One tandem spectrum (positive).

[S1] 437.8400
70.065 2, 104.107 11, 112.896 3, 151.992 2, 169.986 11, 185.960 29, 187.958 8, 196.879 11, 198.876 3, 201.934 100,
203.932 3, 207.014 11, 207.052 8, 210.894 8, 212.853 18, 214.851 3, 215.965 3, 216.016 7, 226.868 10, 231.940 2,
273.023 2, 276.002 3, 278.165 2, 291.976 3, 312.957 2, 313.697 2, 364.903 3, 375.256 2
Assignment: Reads as inorganic or metal-containing ion. Confidence 0.65. Retention time: 14 s.

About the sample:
Organism: Mus musculus
MS platform: Q Exactive
Study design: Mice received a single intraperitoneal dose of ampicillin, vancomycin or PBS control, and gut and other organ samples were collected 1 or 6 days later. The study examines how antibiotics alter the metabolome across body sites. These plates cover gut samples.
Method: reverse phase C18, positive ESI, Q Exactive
Material: jejunum
Extract: methanol-water (1:1)
Study: ABX 3D Mouse Plates 1-16
Tags: 3DMouse
